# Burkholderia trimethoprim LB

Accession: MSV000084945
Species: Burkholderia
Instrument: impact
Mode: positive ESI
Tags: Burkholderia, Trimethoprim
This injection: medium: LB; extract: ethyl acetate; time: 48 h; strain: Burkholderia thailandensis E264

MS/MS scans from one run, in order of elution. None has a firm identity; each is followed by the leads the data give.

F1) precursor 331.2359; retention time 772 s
83.0838 2
94.0642 6 C6H8N+
121.0748 26 C7H9N2+
122.0824 12 C7H10N2+•
145.0753 4 C9H9N2+
146.0822 3
149.0698 83 C8H9N2O+
150.0729 11
163.0848 4 C9H11N2O+
164.0932 29 C9H12N2O+•
165.0959 3
167.1425 4 C11H19O+
329.2684 3
331.2363 100 precursor
Call: Ion formula probably C20H31N2O2+.

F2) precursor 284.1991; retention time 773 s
130.0643 2
144.0799 6 C10H10N+
145.0862 2
167.1423 8 C11H19O+
172.0751 4 C11H10NO+
173.0827 65 C11H11NO+•
174.0873 9
184.0751 10 C12H10NO+
185.0805 2
186.0908 9 C12H12NO+ (loss of C7H14)
187.0965 3
198.0907 8 C13H12NO+ (loss of C6H14)
199.0963 3
200.1062 3 C13H14NO+ (loss of C6H12)
212.1067 3 C14H14NO+ (loss of C5H12)
284.2003 100 precursor
Call: [M+H]+ of C19H25NO; best candidate, uncertain: 3-methyl-2-[(E)-non-2-enyl]-1H-quinolin-4-one, CCCCCCC=CCc1[nH]c2ccccc2c(=O)c1C. Class: Quinolines and derivatives.
Possible structures for C19H25NO [M+H]+ (probability): 3-methyl-2-[(E)-non-2-enyl]-1H-quinolin-4-one, CCCCCCC=CCc1[nH]c2ccccc2c(=O)c1C, p=62% | 2-methyl-3-[(Z)-non-2-enyl]-1H-quinolin-4-one, CCCCCCC=CCc1c(C)[nH]c2ccccc2c1=O, p=6% | other, p=32%

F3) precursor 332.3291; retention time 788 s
91.0532 70 C7H7+
92.0563 5
120.0432 6
121.0749 4
122.0830 2
144.0802 2
149.0694 6
158.0580 1
164.0938 6
173.0822 17
174.0858 4
176.0699 4
186.0905 3
187.0955 2
200.1058 4
201.1096 2
240.2675 22 C16H34N+ (loss of C7H8)
241.2711 4
330.2418 38
332.3302 100 precursor
Call: Likely Benzyl-dimethyl-tetradecylammonium, CCCCCCCCCCCCCC[N+](C)(C)Cc1ccccc1 or a close isomer (C23H42N, [M]+). Class: Benzene and substituted derivatives.
Possible structures for C23H42N [M]+ (probability): Benzyl-dimethyl-tetradecylammonium, CCCCCCCCCCCCCC[N+](C)(C)Cc1ccccc1, p=70% | other, p=30%

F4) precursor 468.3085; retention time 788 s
81.0686 10 C6H9+
85.0632 4
93.0688 6 C7H9+
134.0580 15
135.1150 8
149.1306 4
150.0538 100 C8H8NO2+
151.0574 6
190.0850 7 C11H12NO2+
274.1796 5 C17H24NO2+
432.2877 23 C29H38NO2+ (loss of 2 H2O)
433.2928 8
450.2985 33 C29H40NO3+ (loss of H2O)
451.3010 12
Call: C29H42NO4+; most likely C29H41NO4 as [M+H]+. No structure assigned. Class: Prenol lipids.
Possible structures for C29H41NO4 [M+H]+ (probability): Xanthomonic acid, CC(=CCCC(C)=CCc1cc(C(=O)O)ccc1N)CCC=C(C)CCC=C(C)CCC(=O)O, p=48% | other, p=52%

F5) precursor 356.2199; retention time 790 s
144.0797 2
160.0746 2
172.0744 5 C11H10NO+
173.0821 8
174.0893 4
176.0693 4 C10H10NO2+
184.0744 2
186.0903 2
198.0903 6 C13H12NO+
202.0850 2
212.1059 3
300.1948 100 C19H26NO2+ (loss of C3H4O)
301.1981 21
356.2207 32 precursor
Call: Ion formula probably C22H30NO3+. Class: Quinolines and derivatives.

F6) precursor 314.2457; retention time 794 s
144.0799 1 C10H10N+
172.0750 1 C11H10NO+
173.0823 14 C11H11NO+•
174.0872 2
186.0902 4 C12H12NO+
187.0971 1
200.1058 1 C13H14NO+
312.2310 1
314.2468 100 precursor
Call: [M+H]+ of C21H31NO; a weak lead is 3-methyl-2-undecyl-1H-quinolin-4-one, CCCCCCCCCCCc1[nH]c2ccccc2c(=O)c1C or something close to it. Class: Quinolines and derivatives.
Possible structures for C21H31NO [M+H]+ (probability): 3-methyl-2-undecyl-1H-quinolin-4-one, CCCCCCCCCCCc1[nH]c2ccccc2c(=O)c1C, p=70% | other, p=30%

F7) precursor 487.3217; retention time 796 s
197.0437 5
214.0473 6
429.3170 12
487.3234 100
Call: Ion formula probably C24H48NaO8+.
Possible structures for C24H48O8 [M+Na]+ (probability): 3,6,9,12,15,18-Hexaoxatriacontanoic acid, CCCCCCCCCCCCOCCOCCOCCOCCOCCOCC(=O)O, p=12% | other, p=88%

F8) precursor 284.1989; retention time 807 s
130.0648 2
144.0797 9 C10H10N+
145.0851 2
172.0749 4 C11H10NO+
173.0825 71 C11H11NO+•
174.0865 9
184.0748 12 C12H10NO+
185.0786 2
186.0904 9 C12H12NO+ (loss of C7H14)
187.0972 3
198.0908 10 C13H12NO+ (loss of C6H14)
199.0966 3
200.1059 3 C13H14NO+ (loss of C6H12)
212.1056 5 C14H14NO+ (loss of C5H12)
284.2001 100 precursor
Call: [M+H]+ of C19H25NO; best candidate, uncertain: 3-methyl-2-[(E)-non-2-enyl]-1H-quinolin-4-one, CCCCCCC=CCc1[nH]c2ccccc2c(=O)c1C. Class: Quinolines and derivatives.
Possible structures for C19H25NO [M+H]+ (probability): 3-methyl-2-[(E)-non-2-enyl]-1H-quinolin-4-one, CCCCCCC=CCc1[nH]c2ccccc2c(=O)c1C, p=62% | 2-methyl-3-[(Z)-non-2-enyl]-1H-quinolin-4-one, CCCCCCC=CCc1c(C)[nH]c2ccccc2c1=O, p=6% | other, p=32%

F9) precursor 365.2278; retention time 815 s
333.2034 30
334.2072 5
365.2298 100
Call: C19H34NaO5+; most likely C19H34O5 as [M+Na]+. No structure assigned.

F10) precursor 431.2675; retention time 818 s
184.0753 13 C12H10NO+
198.0903 5 C13H12NO+
282.1845 100 C19H24NO+
283.1880 14
Call: Ion formula probably C28H35N2O2+.

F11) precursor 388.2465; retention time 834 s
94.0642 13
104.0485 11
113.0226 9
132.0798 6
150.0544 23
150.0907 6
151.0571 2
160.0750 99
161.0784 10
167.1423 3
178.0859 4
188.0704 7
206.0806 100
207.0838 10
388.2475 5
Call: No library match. Formula: undetermined. Fragments with one fitting formula: 150.0907 C9H12NO+, 132.0798 C9H10N+, 113.0226 C5H5O3+, 104.0485 C7H6N+, 94.0642 C6H8N+.

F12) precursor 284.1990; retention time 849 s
118.0636 1
130.0641 2
144.0798 10 C10H10N+
145.0858 2
172.0741 4 C11H10NO+
173.0823 60 C11H11NO+•
174.0864 9
184.0751 11 C12H10NO+
185.0804 2
186.0908 8 C12H12NO+ (loss of C7H14)
187.0961 4
197.0820 1
198.0897 9 C13H12NO+ (loss of C6H14)
199.0956 3
200.1053 3 C13H14NO+ (loss of C6H12)
212.1058 4 C14H14NO+ (loss of C5H12)
213.1132 2
282.1838 2
284.1997 100 precursor
Call: [M+H]+ of C19H25NO; best candidate, uncertain: 3-methyl-2-[(E)-non-2-enyl]-1H-quinolin-4-one, CCCCCCC=CCc1[nH]c2ccccc2c(=O)c1C. Class: Quinolines and derivatives.
Possible structures for C19H25NO [M+H]+ (probability): 3-methyl-2-[(E)-non-2-enyl]-1H-quinolin-4-one, CCCCCCC=CCc1[nH]c2ccccc2c(=O)c1C, p=62% | 2-methyl-3-[(Z)-non-2-enyl]-1H-quinolin-4-one, CCCCCCC=CCc1c(C)[nH]c2ccccc2c1=O, p=6% | other, p=32%

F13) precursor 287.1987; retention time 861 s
69.0697 2
77.0375 5 C6H5+
79.0532 2
83.0118 19 C4H3O2+
91.0533 8 C7H7+
93.0702 2 C7H9+
97.0640 2
105.0324 59 C7H5O+
105.0687 4 C8H9+
106.0356 3
107.0843 2
115.0531 12 C9H7+
116.0583 2
117.0689 15 C9H9+
128.0609 3
129.0689 6 C10H9+
133.0632 2
143.0845 4 C11H11+
147.0793 3 C10H11O+
153.1267 2
157.1019 2
161.0584 54 C10H9O2+
162.0625 5
171.0793 3 C12H11O+
173.0827 6
174.0855 4
187.0950 2
245.1886 2
285.2029 10
287.1996 100 precursor
Call: C19H27O2+; most likely C19H26O2 as [M+H]+. No structure assigned.

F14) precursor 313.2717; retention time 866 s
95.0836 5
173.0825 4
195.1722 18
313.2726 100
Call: Composition C19H37O3+; not identified further. This scan alone may not settle the call.

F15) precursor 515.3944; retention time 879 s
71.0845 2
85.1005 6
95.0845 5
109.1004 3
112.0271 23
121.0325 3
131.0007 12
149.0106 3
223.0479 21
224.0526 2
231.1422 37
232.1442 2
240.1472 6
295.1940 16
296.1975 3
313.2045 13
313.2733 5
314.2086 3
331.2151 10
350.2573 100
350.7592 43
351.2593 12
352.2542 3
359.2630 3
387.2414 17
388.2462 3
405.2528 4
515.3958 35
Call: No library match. Formula: undetermined. Fragments with one fitting formula: 95.0845 C7H11+, 85.1005 C6H13+.

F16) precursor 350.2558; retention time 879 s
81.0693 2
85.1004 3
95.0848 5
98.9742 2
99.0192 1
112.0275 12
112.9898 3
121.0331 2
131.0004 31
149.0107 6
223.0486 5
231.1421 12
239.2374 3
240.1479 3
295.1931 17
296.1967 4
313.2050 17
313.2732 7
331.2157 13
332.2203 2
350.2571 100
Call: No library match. Formula: undetermined. Fragments with one fitting formula: 95.0848 C7H11+, 85.1004 C6H13+, 81.0693 C6H9+.
